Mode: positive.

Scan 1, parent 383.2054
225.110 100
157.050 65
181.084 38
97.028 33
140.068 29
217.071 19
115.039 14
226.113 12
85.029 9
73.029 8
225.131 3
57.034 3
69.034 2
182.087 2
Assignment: By mass alone: 115.039 C5H7O3+, 85.029 C4H5O2+, 73.029 C3H5O2+. Formula: undetermined. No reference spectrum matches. Retention time: 1.1 min.

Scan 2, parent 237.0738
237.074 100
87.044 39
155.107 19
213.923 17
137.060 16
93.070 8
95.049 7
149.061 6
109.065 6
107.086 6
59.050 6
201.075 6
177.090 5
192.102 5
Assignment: C10H14NaO5+; most likely C10H14O5 as [M+Na]+. No structure assigned. This scan alone may not settle the call. Retention time: 1.1 min.
Annotated peaks: 59.050 = C3H7O+; 87.044 = C4H7O2+; 93.070 = C7H9+; 95.049 = C6H7O+; 107.086 = C8H11+; 109.065 = C7H9O+; 137.060 = C8H9O2+; 149.061 = C9H9O2+ (CH5NaO3 lost); 201.075 = C9H13O5+ (CHNa lost); 237.074 = precursor

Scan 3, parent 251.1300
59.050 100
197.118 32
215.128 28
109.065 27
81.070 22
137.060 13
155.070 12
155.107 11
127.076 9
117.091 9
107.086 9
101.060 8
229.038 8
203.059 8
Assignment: By mass alone: 107.086 C8H11+, 81.070 C6H9+, 59.050 C3H7O+. Formula candidates: C11H23O4S+ (score 0.29, explains 85%). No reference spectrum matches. Retention time: 1.0 min.

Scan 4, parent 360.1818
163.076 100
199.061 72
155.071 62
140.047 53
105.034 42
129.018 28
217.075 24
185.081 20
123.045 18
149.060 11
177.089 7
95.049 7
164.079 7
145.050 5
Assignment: Tentative composition C20H26NO5+. Retention time: 0.9 min.
Chance of each structure for C20H22O5 [M+NH4]+: Di(propylene glycol) dibenzoate, CC(COCC(C)OC(=O)c1ccccc1)OC(=O)c1ccccc1 0.31; 2-(2-benzoyloxypropoxy)propyl benzoate, CC(COC(=O)c1ccccc1)OCC(C)OC(=O)c1ccccc1 0.10; 3-(3-benzoyloxypropoxy)propyl benzoate, O=C(OCCCOCCCOC(=O)c1ccccc1)c1ccccc1 0.09; 2-(1-benzoyloxypropan-2-yloxy)propyl benzoate, CC(COC(=O)c1ccccc1)OC(C)COC(=O)c1ccccc1 0.04; not listed 0.46
Annotated peaks: 95.049 = C6H7O+; 105.034 = C7H5O+; 123.045 = C7H7O2+; 129.018 = C5H5O4+; 140.047 = C7H8O3+•; 145.050 = C6H9O4+; 149.060 = C9H9O2+; 155.071 = C8H11O3+; 163.076 = C10H11O2+; 185.081 = C9H13O4+; 199.061 = C9H11O5+

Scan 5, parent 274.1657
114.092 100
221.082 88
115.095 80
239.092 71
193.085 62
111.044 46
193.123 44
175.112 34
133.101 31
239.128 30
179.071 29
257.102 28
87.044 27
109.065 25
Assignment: Neutral losses: H2O + NH3 to 239.128. By mass alone: 87.044 C4H7O2+. Formula: undetermined. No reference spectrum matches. Retention time: 1.0 min.

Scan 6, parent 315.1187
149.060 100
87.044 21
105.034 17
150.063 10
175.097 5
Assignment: Formula candidates: C13H19N2O7+ (score 0.56, explains 100%). Top candidate: [M+H]+ of C13H18N2O7. Under C13H19N2O7+: fragments: 175.097 C8H15O4+, 149.060 C9H9O2+, 105.034 C7H5O+, 87.044 C4H7O2+. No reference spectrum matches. Retention time: 1.1 min.

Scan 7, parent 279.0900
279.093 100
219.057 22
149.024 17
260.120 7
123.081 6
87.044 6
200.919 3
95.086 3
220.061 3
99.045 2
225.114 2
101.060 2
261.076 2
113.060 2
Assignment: By mass alone: 95.086 C7H11+, 87.044 C4H7O2+. Formula: undetermined. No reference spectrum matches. Retention time: 1.0 min.

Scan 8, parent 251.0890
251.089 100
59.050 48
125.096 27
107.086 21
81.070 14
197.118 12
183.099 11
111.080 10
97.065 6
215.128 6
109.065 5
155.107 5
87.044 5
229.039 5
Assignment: Tentative composition C11H16NaO5+. Retention time: 1.0 min.
Annotated peaks: 59.050 = C3H7O+; 81.070 = C6H9+; 87.044 = C4H7O2+; 97.065 = C6H9O+; 107.086 = C8H11+; 109.065 = C7H9O+; 111.080 = C7H11O+; 155.107 = C9H15O2+ (C2HNaO3 lost); 251.089 = precursor

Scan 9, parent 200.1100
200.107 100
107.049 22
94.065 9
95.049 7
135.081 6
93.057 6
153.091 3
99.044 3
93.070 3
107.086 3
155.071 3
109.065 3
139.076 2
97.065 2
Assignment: Formula candidates: C10H18NOS+ (score 0.59, explains 71%). Under C10H18NOS+: assigned ions: 135.081 C9H11O+, 109.065 C7H9O+, 107.086 C8H11+, 107.049 C7H7O+, 97.065 C6H9O+, 95.049 C6H7O+, 94.065 C6H8N+, 93.070 C7H9+. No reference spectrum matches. Retention time: 1.0 min.

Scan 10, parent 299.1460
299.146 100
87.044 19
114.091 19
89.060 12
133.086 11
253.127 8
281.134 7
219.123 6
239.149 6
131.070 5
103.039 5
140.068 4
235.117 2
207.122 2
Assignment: Neutral losses: H2O to 281.134. Formula candidates: C10H23N2O8+ (score 0.64, explains 90%). Top candidate: [M+H]+ of C10H22N2O8. Under C10H23N2O8+: fragments: 281.134 C10H21N2O7+, 207.122 C9H19O5+, 133.086 C6H13O3+, 131.070 C6H11O3+, 114.091 C6H12NO+, 103.039 C4H7O3+, 89.060 C4H9O2+, 87.044 C4H7O2+. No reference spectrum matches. Retention time: 1.0 min.

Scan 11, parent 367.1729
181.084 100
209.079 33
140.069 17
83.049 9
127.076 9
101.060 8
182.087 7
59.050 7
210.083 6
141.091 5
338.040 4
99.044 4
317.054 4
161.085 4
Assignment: By mass alone: 59.050 C3H7O+. Formula: undetermined. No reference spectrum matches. Retention time: 1.1 min.

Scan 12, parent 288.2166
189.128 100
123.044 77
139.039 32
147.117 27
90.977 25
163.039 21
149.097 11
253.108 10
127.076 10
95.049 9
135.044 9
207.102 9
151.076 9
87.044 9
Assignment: Tentative composition C15H30NO4+. This scan alone may not settle the call. Retention time: 1.1 min.
Annotated peaks: 87.044 = C4H7O2+; 95.049 = C6H7O+; 123.044 = C7H7O2+; 127.076 = C7H11O2+; 135.044 = C8H7O2+; 139.039 = C7H7O3+; 147.117 = C11H15+; 149.097 = C10H13O+; 151.076 = C9H11O2+; 189.128 = C13H17O+ (C2H13NO3 lost)

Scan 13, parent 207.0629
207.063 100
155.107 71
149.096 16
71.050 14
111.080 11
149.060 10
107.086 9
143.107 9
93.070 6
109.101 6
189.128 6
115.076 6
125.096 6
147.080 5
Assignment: Tentative composition C9H12NaO4+. Retention time: 1.0 min.

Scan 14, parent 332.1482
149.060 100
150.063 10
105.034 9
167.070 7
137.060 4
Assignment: Tentatively Diethylene glycol dibenzoate, O=C(OCCOCCOC(=O)c1ccccc1)c1ccccc1 (C18H18O5, [M+NH4]+). Retention time: 1.0 min.
Chance of each structure for C18H18O5 [M+NH4]+: Diethylene glycol dibenzoate, O=C(OCCOCCOC(=O)c1ccccc1)c1ccccc1 0.70; not listed 0.30
Annotated peaks: 105.034 = C7H5O+; 137.060 = C8H9O2+; 149.060 = C9H9O2+; 167.070 = C9H11O3+

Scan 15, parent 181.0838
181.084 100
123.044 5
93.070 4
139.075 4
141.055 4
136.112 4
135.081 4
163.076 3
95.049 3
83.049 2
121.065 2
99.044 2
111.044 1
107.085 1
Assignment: Tentative composition C8H14NaO3+. Retention time: 1.1 min.

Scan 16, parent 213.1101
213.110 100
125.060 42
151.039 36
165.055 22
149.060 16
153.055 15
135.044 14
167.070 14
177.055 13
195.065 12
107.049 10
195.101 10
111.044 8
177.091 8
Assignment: Tentative composition C9H18NaO4+. This spectrum alone may not be enough to confirm it. Some main peaks are unassigned, so the spectrum may be mixed. Retention time: 0.9 min.

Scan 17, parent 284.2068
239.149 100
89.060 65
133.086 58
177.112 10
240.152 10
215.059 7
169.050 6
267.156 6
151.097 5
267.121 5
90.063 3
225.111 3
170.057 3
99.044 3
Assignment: Tentatively 3,6,9,12,15-Pentaoxaheptadecan-1-ol, CCOCCOCCOCCOCCOCCO (C12H26O6, [M+NH4]+). Class: Organooxygen compounds. Retention time: 1.0 min.
Chance of each structure for C12H26O6 [M+NH4]+: 3,6,9,12,15-Pentaoxaheptadecan-1-ol, CCOCCOCCOCCOCCOCCO 0.53; not listed 0.47
Annotated peaks: 89.060 = C4H9O2+; 133.086 = C6H13O3+; 151.097 = C6H15O4+; 239.149 = C10H23O6+ (C2H7N lost)

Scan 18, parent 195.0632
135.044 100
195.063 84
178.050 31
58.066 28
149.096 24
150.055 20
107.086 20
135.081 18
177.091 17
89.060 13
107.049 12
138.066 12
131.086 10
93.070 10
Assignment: Tentative composition C8H12NaO4+. This scan alone may not settle the call. Retention time: 1.1 min.
Annotated peaks: 89.060 = C4H9O2+; 93.070 = C7H9+; 107.049 = C7H7O+ (CH5NaO3 lost); 135.044 = C8H7O2+ (H5NaO2 lost); 195.063 = precursor

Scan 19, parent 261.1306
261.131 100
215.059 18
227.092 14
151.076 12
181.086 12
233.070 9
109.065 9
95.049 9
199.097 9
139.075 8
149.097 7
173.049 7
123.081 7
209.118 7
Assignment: Tentative composition C10H22NaO6+. This ion alone may not settle the call. Retention time: 1.0 min.

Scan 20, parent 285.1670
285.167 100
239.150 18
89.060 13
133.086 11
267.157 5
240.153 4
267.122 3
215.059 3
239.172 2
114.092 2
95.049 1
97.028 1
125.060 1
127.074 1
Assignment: Neutral losses: H2O to 267.157. By mass alone: 89.060 C4H9O2+. Commonly read as 89.060 (polyethylene glycol unit), though other structures fit. Formula: undetermined. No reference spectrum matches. Retention time: 1.0 min.

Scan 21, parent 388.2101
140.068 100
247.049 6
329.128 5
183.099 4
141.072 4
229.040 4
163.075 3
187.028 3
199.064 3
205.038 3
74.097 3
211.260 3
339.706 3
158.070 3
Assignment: Tentative composition C22H30NO5+. This scan alone may not settle the call. Some main peaks are unassigned, so the spectrum may be mixed. Retention time: 0.9 min.

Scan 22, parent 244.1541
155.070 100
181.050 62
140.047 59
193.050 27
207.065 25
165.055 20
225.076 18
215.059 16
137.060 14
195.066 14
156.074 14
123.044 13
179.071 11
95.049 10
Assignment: C12H22NO4+; most likely C12H18O4 as [M+NH4]+. No structure assigned. Some main peaks are unassigned, so the spectrum may be mixed. Retention time: 1.1 min.

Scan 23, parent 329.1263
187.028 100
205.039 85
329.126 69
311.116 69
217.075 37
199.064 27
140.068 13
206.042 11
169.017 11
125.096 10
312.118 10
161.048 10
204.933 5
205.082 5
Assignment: Neutral losses: H2O to 311.116. Formula candidates: C19H18N2NaO2+ (score 0.10, explains 77%). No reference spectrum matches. Retention time: 0.9 min.

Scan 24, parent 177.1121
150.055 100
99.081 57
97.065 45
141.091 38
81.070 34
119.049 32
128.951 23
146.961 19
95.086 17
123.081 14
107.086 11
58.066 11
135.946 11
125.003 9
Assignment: C8H17O4+; most likely C8H16O4 as [M+H]+. No structure assigned. Retention time: 0.9 min.

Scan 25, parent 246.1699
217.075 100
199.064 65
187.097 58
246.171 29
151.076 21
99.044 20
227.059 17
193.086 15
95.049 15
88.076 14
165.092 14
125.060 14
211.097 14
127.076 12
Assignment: C12H24NO4+; most likely C12H24NO4 as [M]+. No structure assigned. Retention time: 1.0 min.

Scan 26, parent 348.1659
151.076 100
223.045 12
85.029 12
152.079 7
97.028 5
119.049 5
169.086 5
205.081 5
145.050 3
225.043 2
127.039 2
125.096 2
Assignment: [M+NH4]+ of C15H22O8; probably COc1cc(CCO)ccc1OC1OC(CO)C(O)C(O)C1O or a near isomer. Retention time: 0.9 min.
Chance of each structure for C15H22O8 [M+NH4]+: COc1cc(CCO)ccc1OC1OC(CO)C(O)C(O)C1O 0.12; COc1cc(CCOC2OC(CO)C(O)C(O)C2O)ccc1O 0.08; COc1ccc(CCO)cc1OC1OC(CO)C(O)C(O)C1O (in silico) 0.03; not listed 0.77
Annotated peaks: 85.029 = C4H5O2+; 97.028 = C5H5O2+; 119.049 = C8H7O+; 151.076 = C9H11O2+; 169.086 = C9H13O3+; 223.045 = C7H11O8+

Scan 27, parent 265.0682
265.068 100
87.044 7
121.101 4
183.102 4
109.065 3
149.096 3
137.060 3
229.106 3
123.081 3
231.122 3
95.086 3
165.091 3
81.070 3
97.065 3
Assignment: C11H14NaO6+; most likely C11H14O6 as [M+Na]+. No structure assigned. This scan alone may not settle the call. Retention time: 1.1 min.
Annotated peaks: 81.070 = C6H9+; 87.044 = C4H7O2+; 95.086 = C7H11+; 97.065 = C6H9O+; 109.065 = C7H9O+; 137.060 = C8H9O2+; 265.068 = precursor

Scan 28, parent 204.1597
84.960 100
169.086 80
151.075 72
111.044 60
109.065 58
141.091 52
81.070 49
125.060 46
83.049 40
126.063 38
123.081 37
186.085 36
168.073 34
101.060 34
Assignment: C10H22NO3+; most likely C10H18O3 as [M+NH4]+. No structure assigned. Some main peaks are unassigned, so the spectrum may be mixed. Retention time: 1.0 min.

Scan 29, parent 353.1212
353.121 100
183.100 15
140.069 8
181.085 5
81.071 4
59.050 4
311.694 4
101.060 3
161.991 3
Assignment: Tentative composition C15H22NaO8+. This scan alone may not settle the call. Retention time: 1.0 min.
Annotated peaks: 59.050 = C3H7O+; 81.071 = C6H9+; 101.060 = C5H9O2+; 181.085 = C8H14NaO3+; 183.100 = C8H16NaO3+; 353.121 = precursor

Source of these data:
Sample origin: Homo sapiens
MS platform: Q Exactive
Sample: extract: ethanol-water (9:1); material: arm skin swab; method: C18 reverse phase, positive ESI, Q Exactive
Repository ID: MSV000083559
